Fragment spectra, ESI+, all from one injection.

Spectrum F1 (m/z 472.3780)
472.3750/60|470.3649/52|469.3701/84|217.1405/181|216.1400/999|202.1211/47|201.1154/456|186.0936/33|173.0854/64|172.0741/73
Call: Best ion formula, uncertain: C30H50NO3+. Another ion of the same compound would help confirm this. Retention time: 12.8 min.

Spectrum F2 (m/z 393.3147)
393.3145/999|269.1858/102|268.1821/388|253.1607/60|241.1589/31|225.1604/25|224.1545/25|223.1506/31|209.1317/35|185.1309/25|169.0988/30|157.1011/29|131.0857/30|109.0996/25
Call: Ion C28H41O+, likely [M+H]+ of C28H40O; structure open. This scan alone may not settle the call. Confidence 0.72. Retention time: 12.5 min.
Annotated peaks: 131.0857 C10H11+; 157.1011 C12H13+; 209.1317 C16H17+; 241.1589 C17H21O+; 268.1821 C19H24O+•; 393.3145 C28H41O+ (precursor)
Ranked candidates for C28H40O [M+H]+: Ergosta-4,6,8(14),22-tetraen-3-one, CC(C)C(C)C=CC(C)C1CCC2=C3C=CC4=CC(=O)CCC4(C)C3CCC21C (34%); CC(C)C(C)C=CC(C)C1CCC2C3=CC=C4C=C(O)CCC4(C)C3=CCC21C (3%); other (63%)

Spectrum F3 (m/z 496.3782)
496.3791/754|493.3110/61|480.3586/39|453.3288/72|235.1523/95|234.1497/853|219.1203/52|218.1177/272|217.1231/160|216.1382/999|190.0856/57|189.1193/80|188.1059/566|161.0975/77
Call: Best ion formula, uncertain: C32H50NO3+. This scan alone may not settle the call. Confidence 0.79. Retention time: 12.6 min.
Annotated peaks: 188.1059 C12H14NO+; 190.0856 C11H12NO2+; 216.1382 C14H18NO+; 218.1177 C13H16NO2+; 496.3791 C32H50NO3+ (precursor)

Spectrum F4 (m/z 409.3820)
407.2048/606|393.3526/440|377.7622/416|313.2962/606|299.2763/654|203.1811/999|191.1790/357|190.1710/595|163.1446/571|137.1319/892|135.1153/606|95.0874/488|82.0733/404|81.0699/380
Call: Fragments with one fitting formula: 137.1319 C10H17+, 81.0699 C6H9+. Retention time: 12.7 min.

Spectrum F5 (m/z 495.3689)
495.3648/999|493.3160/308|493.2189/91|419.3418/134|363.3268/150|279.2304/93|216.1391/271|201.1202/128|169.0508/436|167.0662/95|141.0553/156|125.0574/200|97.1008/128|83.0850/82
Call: Best ion formula, uncertain: C29H51O6+. This scan alone may not settle the call. Retention time: 12.3 min.

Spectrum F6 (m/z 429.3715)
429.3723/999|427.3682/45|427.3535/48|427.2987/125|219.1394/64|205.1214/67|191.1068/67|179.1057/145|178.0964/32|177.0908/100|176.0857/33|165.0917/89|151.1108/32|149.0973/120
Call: Best ion formula, uncertain: C29H49O2+. Retention time: 12.7 min.

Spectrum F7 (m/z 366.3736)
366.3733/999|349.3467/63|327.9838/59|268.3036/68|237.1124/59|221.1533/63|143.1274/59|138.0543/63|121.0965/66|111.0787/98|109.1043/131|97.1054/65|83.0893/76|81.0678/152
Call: Best ion formula, uncertain: C24H48NO+. This scan alone may not settle the call. Retention time: 12.4 min.

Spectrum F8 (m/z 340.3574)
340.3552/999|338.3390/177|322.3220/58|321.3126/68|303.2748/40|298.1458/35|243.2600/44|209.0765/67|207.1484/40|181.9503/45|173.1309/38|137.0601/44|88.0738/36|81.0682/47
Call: Fragments with one fitting formula: 137.0601 C8H9O2+. Retention time: 12.3 min.

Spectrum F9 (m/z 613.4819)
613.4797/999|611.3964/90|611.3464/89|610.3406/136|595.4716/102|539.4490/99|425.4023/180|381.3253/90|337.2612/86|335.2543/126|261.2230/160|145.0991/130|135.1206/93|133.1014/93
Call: Best ion formula, uncertain: C39H65O5+. Retention time: 12.3 min.

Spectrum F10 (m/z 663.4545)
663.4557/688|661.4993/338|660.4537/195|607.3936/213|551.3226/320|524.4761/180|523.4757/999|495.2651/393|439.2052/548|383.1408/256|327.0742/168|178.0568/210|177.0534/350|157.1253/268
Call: Ion formula C42H64O4P+; adduct and structure open. This scan alone may not settle the call. Some main peaks are unassigned, so the spectrum may be mixed. Retention time: 12.5 min.

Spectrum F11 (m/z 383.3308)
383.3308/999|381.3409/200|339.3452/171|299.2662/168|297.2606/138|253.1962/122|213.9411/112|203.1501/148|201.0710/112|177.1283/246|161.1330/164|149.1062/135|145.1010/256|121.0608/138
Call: Best ion formula, uncertain: C27H43O+. Retention time: 12.9 min.

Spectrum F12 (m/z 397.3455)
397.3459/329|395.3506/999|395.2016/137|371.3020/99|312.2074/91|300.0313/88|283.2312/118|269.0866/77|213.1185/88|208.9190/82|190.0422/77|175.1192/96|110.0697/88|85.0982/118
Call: Best ion formula, uncertain: C28H45O+. This scan alone may not settle the call. Some main peaks are unassigned, so the spectrum may be mixed. Retention time: 12.7 min.

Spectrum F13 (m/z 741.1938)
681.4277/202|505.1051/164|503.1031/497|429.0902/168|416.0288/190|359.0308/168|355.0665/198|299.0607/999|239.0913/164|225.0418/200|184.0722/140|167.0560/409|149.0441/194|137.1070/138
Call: Fragments with one fitting formula: 167.0560 C6H7N4O2+, 137.1070 C8H13N2+. Retention time: 12.9 min.

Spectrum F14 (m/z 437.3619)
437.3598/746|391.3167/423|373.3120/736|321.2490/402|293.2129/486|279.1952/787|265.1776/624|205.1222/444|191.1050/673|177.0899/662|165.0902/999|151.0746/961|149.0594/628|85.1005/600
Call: Best ion formula, uncertain: C27H49O4+. Retention time: 12.7 min.

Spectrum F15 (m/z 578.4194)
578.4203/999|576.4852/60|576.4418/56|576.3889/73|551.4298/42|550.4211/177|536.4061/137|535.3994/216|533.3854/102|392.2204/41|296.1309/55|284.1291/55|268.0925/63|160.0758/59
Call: Not annotated. Retention time: 12.9 min.

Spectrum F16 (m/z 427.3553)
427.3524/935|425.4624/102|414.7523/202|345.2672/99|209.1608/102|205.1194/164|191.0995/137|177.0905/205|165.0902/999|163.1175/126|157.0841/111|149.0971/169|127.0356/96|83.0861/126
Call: Candidate ion formulas, none certain: C29H47O2+ (score 0.09, explains 27%). Retention time: 12.6 min.

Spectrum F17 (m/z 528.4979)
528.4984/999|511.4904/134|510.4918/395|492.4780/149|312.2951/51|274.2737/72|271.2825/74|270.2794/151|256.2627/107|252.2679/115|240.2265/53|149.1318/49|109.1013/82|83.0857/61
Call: Best ion formula, uncertain: C32H66NO4+. This scan alone may not settle the call. Retention time: 12.4 min.

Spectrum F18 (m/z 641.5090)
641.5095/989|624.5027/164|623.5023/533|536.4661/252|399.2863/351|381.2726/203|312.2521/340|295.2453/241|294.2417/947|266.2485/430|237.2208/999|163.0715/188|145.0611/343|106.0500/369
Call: Ion C36H69N2O7+, likely [M+H]+ of C36H68N2O7; structure open. Confidence 0.99. Retention time: 12.9 min.
Annotated peaks: 106.0500 C3H8NO3+; 145.0611 C5H9N2O3+; 163.0715 C5H11N2O4+; 237.2208 C16H29O+; 294.2417 C18H32NO2+; 312.2521 C18H34NO3+; 381.2726 C21H37N2O4+; 399.2863 C21H39N2O5+; 536.4661 C33H62NO4+; 641.5095 C36H69N2O7+ (precursor)
Ranked candidates for C36H68N2O7 [M+H]+: Topostin D (D640), CCCCCCCCCCCCCC(CC(=O)NCC(=O)NC(CO)C(=O)O)OC(=O)CCCCCCCCCCCC(C)C (14%); CC(C)CCCCCCCCCCCC(=O)OC(CCCCCCCCCCC(C)C)CC(=O)NCC(=O)NC(CO)C(=O)O (14%); NAGlySer 15:0/16:0, CCCCCCCCCCCCCCC(=O)OC(CCCCCCCC)CCCCCCC(=O)NCC(=O)NC(CO)C(=O)O (4%); other (68%)

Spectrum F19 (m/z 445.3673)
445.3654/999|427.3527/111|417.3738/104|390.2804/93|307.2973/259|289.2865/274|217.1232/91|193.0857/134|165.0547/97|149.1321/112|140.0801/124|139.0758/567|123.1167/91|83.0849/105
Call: Ion C29H49O3+, likely [M+H]+ of C29H48O3; structure open. Confidence 0.72. Retention time: 13.0 min.
Annotated peaks: 83.0849 C6H11+; 123.1167 C9H15+; 139.0758 C8H11O2+; 149.1321 C11H17+; 165.0547 C9H9O3+; 193.0857 C11H13O3+; 445.3654 C29H49O3+ (precursor)

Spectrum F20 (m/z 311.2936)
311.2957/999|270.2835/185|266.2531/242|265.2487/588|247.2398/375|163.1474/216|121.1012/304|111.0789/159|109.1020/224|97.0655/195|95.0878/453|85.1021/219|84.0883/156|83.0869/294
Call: Ion formula C20H39O2+; adduct and structure open. Retention time: 12.3 min.

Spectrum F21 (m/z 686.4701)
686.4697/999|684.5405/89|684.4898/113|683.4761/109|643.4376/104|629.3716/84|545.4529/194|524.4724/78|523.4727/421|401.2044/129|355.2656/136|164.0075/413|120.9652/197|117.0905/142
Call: Likely the lipid PE 30:0 (C35H70NO8P, [M+Na]+). Another ion of the same compound would help confirm this. Confidence 0.88. Retention time: 12.6 min.
Annotated peaks: 117.0905 C6H13O2+; 164.0075 C2H8NNaO4P+; 401.2044 C18H35NaO6P+; 523.4727 C33H63O4+; 545.4529 C33H62NaO4+; 686.4697 C35H70NNaO8P+ (precursor)

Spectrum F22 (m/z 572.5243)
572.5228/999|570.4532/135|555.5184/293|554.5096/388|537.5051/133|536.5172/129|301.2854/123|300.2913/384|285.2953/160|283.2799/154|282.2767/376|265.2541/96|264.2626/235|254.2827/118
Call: Best ion formula, uncertain: C34H70NO5+. Retention time: 12.9 min.

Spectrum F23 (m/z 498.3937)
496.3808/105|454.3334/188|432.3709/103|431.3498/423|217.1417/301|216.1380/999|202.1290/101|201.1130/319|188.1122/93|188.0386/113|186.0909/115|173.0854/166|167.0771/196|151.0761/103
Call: Best ion formula, uncertain: C32H52NO3+. Confidence 0.64. Retention time: 12.9 min.
Annotated peaks: 151.0761 C9H11O2+; 186.0909 C12H12NO+; 216.1380 C14H18NO+; 431.3498 C28H47O3+

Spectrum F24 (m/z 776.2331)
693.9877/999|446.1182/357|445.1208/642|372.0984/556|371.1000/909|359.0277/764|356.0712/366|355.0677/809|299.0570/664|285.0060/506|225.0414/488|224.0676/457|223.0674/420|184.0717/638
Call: Reads as siloxane background ion. This scan alone may not settle the call. Confidence 0.93. Retention time: 12.9 min.

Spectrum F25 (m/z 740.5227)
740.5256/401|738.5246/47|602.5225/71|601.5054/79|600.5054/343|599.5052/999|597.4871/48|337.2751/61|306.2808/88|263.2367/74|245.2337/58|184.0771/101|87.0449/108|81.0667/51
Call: Best ion formula, uncertain: C41H75NO8P+. Class: Glycerophospholipids. This scan alone may not settle the call. Confidence 0.83. Retention time: 12.6 min.
Annotated peaks: 263.2367 C18H31O+; 597.4871 C39H65O4+; 740.5256 C41H75NO8P+ (precursor)

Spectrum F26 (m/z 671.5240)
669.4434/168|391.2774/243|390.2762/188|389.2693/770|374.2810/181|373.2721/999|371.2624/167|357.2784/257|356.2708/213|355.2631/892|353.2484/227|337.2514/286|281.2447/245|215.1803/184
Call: Best ion formula, uncertain: C42H71O6+. Class: Steroids and steroid derivatives. Confidence 0.88. Retention time: 12.5 min.
Annotated peaks: 337.2514 C24H33O+; 353.2484 C24H33O2+; 355.2631 C24H35O2+; 356.2708 C24H36O2+•; 357.2784 C24H37O2+; 373.2721 C24H37O3+; 374.2810 C24H38O3+•; 389.2693 C24H37O4+; 390.2762 C24H38O4+•

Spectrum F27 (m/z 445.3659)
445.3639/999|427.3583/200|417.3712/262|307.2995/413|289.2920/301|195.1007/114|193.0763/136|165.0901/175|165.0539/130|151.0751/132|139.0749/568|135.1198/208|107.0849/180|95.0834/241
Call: Precursor loses CO to 417.3712. Fragments with one fitting formula: 107.0849 C8H11+. Retention time: 12.3 min.

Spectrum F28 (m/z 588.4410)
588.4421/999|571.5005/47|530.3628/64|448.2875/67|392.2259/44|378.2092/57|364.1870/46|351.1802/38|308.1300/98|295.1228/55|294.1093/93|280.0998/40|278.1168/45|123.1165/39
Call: Fragments with one fitting formula: 123.1165 C9H15+. Retention time: 12.9 min.

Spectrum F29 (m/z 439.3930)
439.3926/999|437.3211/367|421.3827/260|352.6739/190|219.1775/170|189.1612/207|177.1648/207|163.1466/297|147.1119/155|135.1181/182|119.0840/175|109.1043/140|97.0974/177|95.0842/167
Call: Ion formula C31H51O+; adduct and structure open. Retention time: 12.3 min.

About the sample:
Sample origin: Mus musculus
Acquired on: maXis
Title: CalTech murine model autism study
MassIVE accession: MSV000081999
